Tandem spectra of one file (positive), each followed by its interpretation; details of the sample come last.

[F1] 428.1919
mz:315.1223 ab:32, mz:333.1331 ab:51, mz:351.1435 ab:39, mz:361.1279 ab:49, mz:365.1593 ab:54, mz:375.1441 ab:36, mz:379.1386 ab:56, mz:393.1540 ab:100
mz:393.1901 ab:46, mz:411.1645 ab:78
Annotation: C20H30NO9+; most likely C20H26O9 as [M+NH4]+. No structure assigned. A better scan would help confirm this. Retention 376 s.
Peaks:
- 315.1223 C18H19O5+
- 333.1331 C18H21O6+
- 351.1435 C18H23O7+
- 361.1279 C19H21O7+
- 365.1593 C19H25O7+
- 379.1386 C19H23O8+
- 393.1540 C20H25O8+
- 411.1645 C20H27O9+

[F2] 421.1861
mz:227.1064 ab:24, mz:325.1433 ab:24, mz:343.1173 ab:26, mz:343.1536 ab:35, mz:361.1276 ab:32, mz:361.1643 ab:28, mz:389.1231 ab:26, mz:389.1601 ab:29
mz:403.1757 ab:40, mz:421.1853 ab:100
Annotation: C22H29O8+; most likely C22H28O8 as [M+H]+. No structure assigned. Retention 378 s.
Candidates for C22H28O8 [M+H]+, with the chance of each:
- COC1=C(OC)C(=O)C2(C)C(C1)CC1OC(=O)CC3C(CO)=C(OC)C(=O)C2C13C, p=15%
- not listed, p=85%
Peaks:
- 227.1064 C15H15O2+
- 325.1433 C20H21O4+
- 343.1173 C19H19O6+
- 343.1536 C20H23O5+
- 361.1276 C19H21O7+
- 361.1643 C20H25O6+
- 421.1853 C22H29O8+ (precursor)

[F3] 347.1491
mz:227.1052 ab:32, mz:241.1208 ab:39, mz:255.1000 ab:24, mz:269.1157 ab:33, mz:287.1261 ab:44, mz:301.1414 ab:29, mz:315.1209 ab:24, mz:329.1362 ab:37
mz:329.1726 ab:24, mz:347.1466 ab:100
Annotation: C19H23O6+; most likely C19H22O6 as [M+H]+. No structure assigned. Retention 380 s.
Peaks:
- 227.1052 C15H15O2+
- 241.1208 C16H17O2+
- 255.1000 C16H15O3+
- 269.1157 C17H17O3+
- 347.1466 C19H23O6+ (precursor)

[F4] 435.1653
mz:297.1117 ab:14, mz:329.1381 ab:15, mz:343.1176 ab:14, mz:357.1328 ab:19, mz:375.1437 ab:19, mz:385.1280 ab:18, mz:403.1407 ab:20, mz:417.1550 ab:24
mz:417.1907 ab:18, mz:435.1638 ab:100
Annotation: Ion formula C22H27O9+; adduct and structure open. Retention 381 s.
Peaks:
- 297.1117 C18H17O4+
- 329.1381 C19H21O5+
- 343.1176 C19H19O6+
- 357.1328 C20H21O6+
- 375.1437 C20H23O7+
- 385.1280 C21H21O7+
- 435.1638 C22H27O9+ (precursor)

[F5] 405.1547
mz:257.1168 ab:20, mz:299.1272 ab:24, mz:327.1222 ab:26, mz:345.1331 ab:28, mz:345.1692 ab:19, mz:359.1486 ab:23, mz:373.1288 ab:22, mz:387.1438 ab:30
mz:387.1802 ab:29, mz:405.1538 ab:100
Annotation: C21H25O8+; most likely C21H24O8 as [M+H]+. No structure assigned. Retention 384 s.
Peaks:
- 257.1168 C16H17O3+
- 299.1272 C18H19O4+
- 327.1222 C19H19O5+
- 345.1331 C19H21O6+
- 359.1486 C20H23O6+
- 387.1438 C21H23O7+
- 405.1538 C21H25O8+ (precursor)

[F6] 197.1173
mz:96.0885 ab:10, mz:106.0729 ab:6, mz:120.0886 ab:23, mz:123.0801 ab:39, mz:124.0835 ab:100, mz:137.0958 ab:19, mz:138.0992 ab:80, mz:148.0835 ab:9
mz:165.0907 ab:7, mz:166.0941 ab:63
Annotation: Ion formula C11H17O3+; adduct and structure open. A better scan would help confirm this. Some main peaks are unassigned, so the spectrum may be mixed. Retention 386 s.

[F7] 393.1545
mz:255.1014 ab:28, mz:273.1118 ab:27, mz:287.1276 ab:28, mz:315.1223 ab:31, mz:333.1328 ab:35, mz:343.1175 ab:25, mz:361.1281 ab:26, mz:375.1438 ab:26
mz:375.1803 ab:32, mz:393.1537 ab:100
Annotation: C20H25O8+; most likely C20H24O8 as [M+H]+. No structure assigned. Retention 388 s.
Peaks:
- 255.1014 C16H15O3+
- 273.1118 C16H17O4+
- 287.1276 C17H19O4+
- 315.1223 C18H19O5+
- 333.1328 C18H21O6+
- 343.1175 C19H19O6+
- 361.1281 C19H21O7+
- 375.1438 C20H23O7+
- 393.1537 C20H25O8+ (precursor)

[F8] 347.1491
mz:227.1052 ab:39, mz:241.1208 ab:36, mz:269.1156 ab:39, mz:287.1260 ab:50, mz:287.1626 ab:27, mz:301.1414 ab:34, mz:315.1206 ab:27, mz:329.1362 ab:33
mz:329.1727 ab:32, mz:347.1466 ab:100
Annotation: C19H23O6+; most likely C19H22O6 as [M+H]+. No structure assigned. Retention 390 s.
Peaks:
- 227.1052 C15H15O2+
- 241.1208 C16H17O2+
- 347.1466 C19H23O6+ (precursor)

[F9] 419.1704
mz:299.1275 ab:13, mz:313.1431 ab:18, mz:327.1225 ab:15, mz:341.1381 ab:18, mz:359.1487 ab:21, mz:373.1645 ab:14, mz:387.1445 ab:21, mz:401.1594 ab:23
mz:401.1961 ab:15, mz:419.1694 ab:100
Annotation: Best ion formula, uncertain: C22H27O8+. Retention 392 s.
Peaks:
- 299.1275 C18H19O4+
- 313.1431 C19H21O4+
- 327.1225 C19H19O5+
- 341.1381 C20H21O5+
- 359.1487 C20H23O6+
- 373.1645 C21H25O6+
- 401.1594 C22H25O7+
- 419.1694 C22H27O8+ (precursor)

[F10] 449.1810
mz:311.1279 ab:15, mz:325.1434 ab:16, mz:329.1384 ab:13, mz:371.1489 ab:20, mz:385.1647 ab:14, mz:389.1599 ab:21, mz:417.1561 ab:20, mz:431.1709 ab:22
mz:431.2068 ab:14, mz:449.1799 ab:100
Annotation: Ion formula C23H29O9+; adduct and structure open. Retention 392 s.
Peaks:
- 311.1279 C19H19O4+
- 325.1434 C20H21O4+
- 329.1384 C19H21O5+
- 371.1489 C21H23O6+
- 385.1647 C22H25O6+
- 449.1799 C23H29O9+ (precursor)

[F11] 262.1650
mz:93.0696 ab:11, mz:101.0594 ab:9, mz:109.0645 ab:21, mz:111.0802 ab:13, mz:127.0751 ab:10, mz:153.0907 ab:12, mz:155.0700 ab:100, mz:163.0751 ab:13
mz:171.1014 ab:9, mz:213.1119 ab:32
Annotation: C12H24NO5+; most likely C12H20O5 as [M+NH4]+. No structure assigned. Retention 392 s.
Peaks:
- 93.0696 C7H9+
- 101.0594 C5H9O2+
- 109.0645 C7H9O+
- 111.0802 C7H11O+
- 127.0751 C7H11O2+
- 153.0907 C9H13O2+
- 163.0751 C10H11O2+
- 171.1014 C9H15O3+
- 213.1119 C11H17O4+

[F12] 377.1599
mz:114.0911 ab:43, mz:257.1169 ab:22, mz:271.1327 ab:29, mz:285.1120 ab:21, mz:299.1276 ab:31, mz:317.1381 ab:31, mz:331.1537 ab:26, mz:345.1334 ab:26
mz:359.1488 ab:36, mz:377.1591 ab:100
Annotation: Ion formula C20H25O7+; adduct and structure open. Retention 395 s.
Peaks:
- 257.1169 C16H17O3+
- 271.1327 C17H19O3+
- 285.1120 C17H17O4+
- 299.1276 C18H19O4+
- 317.1381 C18H21O5+
- 331.1537 C19H23O5+
- 345.1334 C19H21O6+
- 359.1488 C20H23O6+
- 377.1591 C20H25O7+ (precursor)

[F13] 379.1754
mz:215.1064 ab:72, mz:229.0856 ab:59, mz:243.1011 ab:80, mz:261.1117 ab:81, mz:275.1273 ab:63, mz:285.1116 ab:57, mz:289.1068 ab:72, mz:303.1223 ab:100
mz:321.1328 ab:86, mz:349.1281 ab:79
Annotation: C20H27O7+; most likely C20H26O7 as [M+H]+. No structure assigned. Retention 397 s.
Peaks:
- 215.1064 C14H15O2+
- 229.0856 C14H13O3+
- 243.1011 C15H15O3+
- 261.1117 C15H17O4+
- 275.1273 C16H19O4+
- 285.1116 C17H17O4+
- 289.1068 C16H17O5+
- 303.1223 C17H19O5+
- 321.1328 C17H21O6+
- 349.1281 C18H21O7+

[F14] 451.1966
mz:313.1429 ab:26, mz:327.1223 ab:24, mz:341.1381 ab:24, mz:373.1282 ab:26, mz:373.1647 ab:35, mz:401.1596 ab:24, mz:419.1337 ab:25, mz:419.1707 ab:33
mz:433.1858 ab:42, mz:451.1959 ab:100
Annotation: C23H31O9+; most likely C23H30O9 as [M+H]+. No structure assigned. Retention 401 s.
Peaks:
- 313.1429 C19H21O4+
- 341.1381 C20H21O5+
- 373.1282 C20H21O7+
- 373.1647 C21H25O6+
- 401.1596 C22H25O7+
- 433.1858 C23H29O8+
- 451.1959 C23H31O9+ (precursor)

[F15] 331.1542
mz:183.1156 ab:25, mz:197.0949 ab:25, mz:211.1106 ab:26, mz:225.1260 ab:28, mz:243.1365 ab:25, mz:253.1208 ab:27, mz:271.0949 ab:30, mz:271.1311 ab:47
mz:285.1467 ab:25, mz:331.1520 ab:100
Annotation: Ion formula C19H23O5+; adduct and structure open. May be an in-source fragment. Retention 402 s.
Peaks:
- 183.1156 C14H15+
- 197.0949 C14H13O+
- 211.1106 C15H15O+
- 225.1260 C16H17O+
- 243.1365 C16H19O2+
- 253.1208 C17H17O2+
- 271.0949 C16H15O4+
- 331.1520 C19H23O5+ (precursor)

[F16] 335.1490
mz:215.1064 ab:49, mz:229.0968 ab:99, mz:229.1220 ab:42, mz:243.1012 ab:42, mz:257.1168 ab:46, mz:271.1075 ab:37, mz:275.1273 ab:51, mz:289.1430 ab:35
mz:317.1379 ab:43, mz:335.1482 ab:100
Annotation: Ion formula C18H23O6+; adduct and structure open. Retention 404 s.
Peaks:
- 215.1064 C14H15O2+
- 229.1220 C15H17O2+
- 243.1012 C15H15O3+
- 257.1168 C16H17O3+
- 275.1273 C16H19O4+
- 289.1430 C17H21O4+
- 317.1379 C18H21O5+
- 335.1482 C18H23O6+ (precursor)

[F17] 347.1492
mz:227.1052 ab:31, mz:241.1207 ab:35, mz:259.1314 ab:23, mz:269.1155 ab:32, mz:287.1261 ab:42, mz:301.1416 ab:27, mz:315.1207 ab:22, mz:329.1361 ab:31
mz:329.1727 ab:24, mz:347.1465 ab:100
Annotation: C19H23O6+; most likely C19H22O6 as [M+H]+. No structure assigned. Retention 404 s.

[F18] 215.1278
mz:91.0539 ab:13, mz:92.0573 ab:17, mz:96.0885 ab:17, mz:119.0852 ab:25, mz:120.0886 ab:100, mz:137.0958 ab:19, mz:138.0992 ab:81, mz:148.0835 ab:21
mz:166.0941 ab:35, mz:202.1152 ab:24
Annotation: C11H19O4+; most likely C11H18O4 as [M+H]+. No structure assigned. Some main peaks are unassigned, so the spectrum may be mixed. Retention 406 s.

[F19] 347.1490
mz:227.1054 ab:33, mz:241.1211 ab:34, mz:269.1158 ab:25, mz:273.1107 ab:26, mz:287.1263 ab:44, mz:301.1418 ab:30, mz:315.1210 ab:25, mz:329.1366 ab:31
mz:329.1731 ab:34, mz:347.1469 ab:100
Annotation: C19H23O6+; most likely C19H22O6 as [M+H]+. No structure assigned. Retention 413 s.
Peaks:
- 227.1054 C15H15O2+
- 241.1211 C16H17O2+
- 269.1158 C17H17O3+
- 273.1107 C16H17O4+
- 287.1263 C17H19O4+
- 301.1418 C18H21O4+
- 315.1210 C18H19O5+
- 347.1469 C19H23O6+ (precursor)

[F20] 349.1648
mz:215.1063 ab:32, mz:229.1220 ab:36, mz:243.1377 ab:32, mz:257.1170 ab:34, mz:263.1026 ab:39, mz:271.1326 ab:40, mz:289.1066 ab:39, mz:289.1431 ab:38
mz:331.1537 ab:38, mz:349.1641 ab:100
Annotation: C19H25O6+; most likely C19H24O6 as [M+H]+. No structure assigned. Retention 415 s.
Peaks:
- 215.1063 C14H15O2+
- 229.1220 C15H17O2+
- 243.1377 C16H19O2+
- 257.1170 C16H17O3+
- 271.1326 C17H19O3+
- 289.1066 C16H17O5+
- 289.1431 C17H21O4+
- 331.1537 C19H23O5+
- 349.1641 C19H25O6+ (precursor)

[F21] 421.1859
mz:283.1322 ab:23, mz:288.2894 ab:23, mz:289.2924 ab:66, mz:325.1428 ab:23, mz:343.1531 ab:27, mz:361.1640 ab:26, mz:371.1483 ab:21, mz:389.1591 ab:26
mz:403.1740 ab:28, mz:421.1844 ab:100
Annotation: C22H29O8+; most likely C22H28O8 as [M+H]+. No structure assigned. Retention 421 s.
Peaks:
- 283.1322 C18H19O3+
- 325.1428 C20H21O4+
- 343.1531 C20H23O5+
- 361.1640 C20H25O6+
- 371.1483 C21H23O6+
- 389.1591 C21H25O7+
- 403.1740 C22H27O7+
- 421.1844 C22H29O8+ (precursor)

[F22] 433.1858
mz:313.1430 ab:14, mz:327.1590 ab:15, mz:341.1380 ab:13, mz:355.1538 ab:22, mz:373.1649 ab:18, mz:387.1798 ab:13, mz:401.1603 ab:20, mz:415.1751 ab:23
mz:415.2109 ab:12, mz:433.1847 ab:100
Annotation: C23H29O8+; most likely C23H28O8 as [M+H]+. No structure assigned. Retention 422 s.
Peaks:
- 313.1430 C19H21O4+
- 327.1590 C20H23O4+
- 341.1380 C20H21O5+
- 355.1538 C21H23O5+
- 387.1798 C22H27O6+
- 415.1751 C23H27O7+
- 433.1847 C23H29O8+ (precursor)

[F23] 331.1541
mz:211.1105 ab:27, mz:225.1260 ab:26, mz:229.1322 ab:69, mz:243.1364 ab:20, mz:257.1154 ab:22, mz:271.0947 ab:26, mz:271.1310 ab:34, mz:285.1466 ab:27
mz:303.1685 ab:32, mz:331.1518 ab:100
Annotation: Ion formula C19H23O5+; adduct and structure open. Retention 424 s.

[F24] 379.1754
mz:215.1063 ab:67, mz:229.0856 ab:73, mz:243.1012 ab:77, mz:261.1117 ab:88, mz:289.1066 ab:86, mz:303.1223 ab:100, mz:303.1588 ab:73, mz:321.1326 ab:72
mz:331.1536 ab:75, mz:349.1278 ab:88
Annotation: C20H27O7+; most likely C20H26O7 as [M+H]+. No structure assigned. Retention 424 s.
Peaks:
- 215.1063 C14H15O2+
- 229.0856 C14H13O3+
- 243.1012 C15H15O3+
- 261.1117 C15H17O4+
- 289.1066 C16H17O5+
- 303.1223 C17H19O5+
- 303.1588 C18H23O4+
- 321.1326 C17H21O6+
- 331.1536 C19H23O5+
- 349.1278 C18H21O7+

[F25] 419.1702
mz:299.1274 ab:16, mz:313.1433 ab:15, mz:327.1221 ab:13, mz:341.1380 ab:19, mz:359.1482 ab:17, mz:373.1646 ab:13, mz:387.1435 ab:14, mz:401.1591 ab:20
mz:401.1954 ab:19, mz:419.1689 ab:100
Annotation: Best ion formula, uncertain: C22H27O8+. Retention 425 s.
Peaks:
- 299.1274 C18H19O4+
- 313.1433 C19H21O4+
- 327.1221 C19H19O5+
- 341.1380 C20H21O5+
- 359.1482 C20H23O6+
- 373.1646 C21H25O6+
- 387.1435 C21H23O7+
- 401.1591 C22H25O7+
- 419.1689 C22H27O8+ (precursor)

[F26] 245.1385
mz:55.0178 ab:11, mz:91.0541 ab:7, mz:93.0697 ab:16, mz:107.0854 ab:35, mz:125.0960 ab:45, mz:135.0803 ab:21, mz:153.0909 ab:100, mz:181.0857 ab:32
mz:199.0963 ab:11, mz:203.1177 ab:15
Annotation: Tentatively dimethyl 4-oxodecanedioate, COC(=O)CCCCCC(=O)CCC(=O)OC or a related isomer (C12H20O5, [M+H]+). Retention 427 s.
Candidates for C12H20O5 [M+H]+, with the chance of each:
- dimethyl 4-oxodecanedioate, COC(=O)CCCCCC(=O)CCC(=O)OC, p=38%
- dimethyl 5-oxodecanedioate, COC(=O)CCCCC(=O)CCCC(=O)OC, p=4%
- dimethyl 2-(3-oxobutyl)hexanedioate, COC(=O)CCCC(CCC(C)=O)C(=O)OC, p=3%
- not listed, p=55%
Peaks:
- 55.0178 C3H3O+
- 91.0541 C7H7+
- 93.0697 C7H9+
- 107.0854 C8H11+
- 125.0960 C8H13O+
- 135.0803 C9H11O+
- 153.0909 C9H13O2+
- 181.0857 C10H13O3+
- 199.0963 C10H15O4+

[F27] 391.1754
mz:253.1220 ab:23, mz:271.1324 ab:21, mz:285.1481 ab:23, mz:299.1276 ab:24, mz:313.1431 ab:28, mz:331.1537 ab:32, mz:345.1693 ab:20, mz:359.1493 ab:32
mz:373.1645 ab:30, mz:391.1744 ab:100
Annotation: C21H27O7+; most likely C21H26O7 as [M+H]+. No structure assigned. Retention 430 s.
Peaks:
- 253.1220 C17H17O2+
- 271.1324 C17H19O3+
- 285.1481 C18H21O3+
- 299.1276 C18H19O4+
- 313.1431 C19H21O4+
- 331.1537 C19H23O5+
- 345.1693 C20H25O5+
- 373.1645 C21H25O6+
- 391.1744 C21H27O7+ (precursor)

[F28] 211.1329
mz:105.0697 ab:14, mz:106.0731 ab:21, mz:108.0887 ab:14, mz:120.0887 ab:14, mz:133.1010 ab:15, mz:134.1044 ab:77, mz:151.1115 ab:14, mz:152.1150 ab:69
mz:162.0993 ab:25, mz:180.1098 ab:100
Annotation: C12H19O3+; most likely C12H18O3 as [M+H]+. No structure assigned. Some main peaks are unassigned, so the spectrum may be mixed. Retention 438 s.

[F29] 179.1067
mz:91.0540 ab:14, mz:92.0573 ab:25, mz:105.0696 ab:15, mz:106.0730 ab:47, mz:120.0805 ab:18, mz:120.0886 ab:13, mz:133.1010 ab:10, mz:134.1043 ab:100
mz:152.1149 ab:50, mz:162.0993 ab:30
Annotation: Low-mass fragments fit 133.1010 C10H13+, 120.0805 C8H10N+, 105.0696 C8H9+, 91.0540 C7H7+. Retention 440 s.

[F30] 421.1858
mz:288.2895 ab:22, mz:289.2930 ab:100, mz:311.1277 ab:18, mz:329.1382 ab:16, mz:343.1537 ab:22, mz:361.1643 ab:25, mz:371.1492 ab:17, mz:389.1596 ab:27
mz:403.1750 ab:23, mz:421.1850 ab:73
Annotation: C22H29O8+; most likely C22H28O8 as [M+H]+. No structure assigned. Retention 441 s.
Peaks:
- 311.1277 C19H19O4+
- 329.1382 C19H21O5+
- 343.1537 C20H23O5+
- 361.1643 C20H25O6+
- 371.1492 C21H23O6+
- 389.1596 C21H25O7+
- 403.1750 C22H27O7+
- 421.1850 C22H29O8+ (precursor)

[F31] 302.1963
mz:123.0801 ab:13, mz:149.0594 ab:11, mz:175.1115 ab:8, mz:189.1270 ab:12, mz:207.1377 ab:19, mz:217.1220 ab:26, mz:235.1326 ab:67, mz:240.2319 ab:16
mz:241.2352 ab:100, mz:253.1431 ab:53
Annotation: C15H28NO5+; most likely C15H24O5 as [M+NH4]+. No structure assigned. Retention 445 s.
Peaks:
- 123.0801 C8H11O+
- 149.0594 C9H9O2+
- 175.1115 C12H15O+
- 189.1270 C13H17O+
- 207.1377 C13H19O2+
- 217.1220 C14H17O2+
- 235.1326 C14H19O3+
- 253.1431 C14H21O4+

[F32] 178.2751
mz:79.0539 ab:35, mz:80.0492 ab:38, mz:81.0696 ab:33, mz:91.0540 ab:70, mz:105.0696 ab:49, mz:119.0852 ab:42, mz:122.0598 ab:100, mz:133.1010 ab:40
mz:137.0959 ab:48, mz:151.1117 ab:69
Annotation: No confident match or formula. Retention 448 s.

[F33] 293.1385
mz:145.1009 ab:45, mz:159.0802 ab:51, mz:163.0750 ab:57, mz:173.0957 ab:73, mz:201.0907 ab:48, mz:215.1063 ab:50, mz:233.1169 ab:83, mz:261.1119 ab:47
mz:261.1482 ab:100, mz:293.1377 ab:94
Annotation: Ion formula C16H21O5+; adduct and structure open. Retention 450 s.
Peaks:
- 145.1009 C11H13+
- 159.0802 C11H11O+
- 163.0750 C10H11O2+
- 173.0957 C12H13O+
- 201.0907 C13H13O2+
- 215.1063 C14H15O2+
- 233.1169 C14H17O3+
- 261.1119 C15H17O4+
- 293.1377 C16H21O5+ (precursor)

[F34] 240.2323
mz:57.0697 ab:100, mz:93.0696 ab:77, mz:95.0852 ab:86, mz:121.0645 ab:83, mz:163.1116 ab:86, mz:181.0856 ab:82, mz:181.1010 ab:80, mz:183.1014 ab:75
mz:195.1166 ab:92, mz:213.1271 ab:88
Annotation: C15H30NO+; most likely C15H26O as [M+NH4]+. No structure assigned. Some main peaks are unassigned, so the spectrum may be mixed. Retention 458 s.

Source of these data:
Acquired on: Orbitrap Fusion Lumos
Material: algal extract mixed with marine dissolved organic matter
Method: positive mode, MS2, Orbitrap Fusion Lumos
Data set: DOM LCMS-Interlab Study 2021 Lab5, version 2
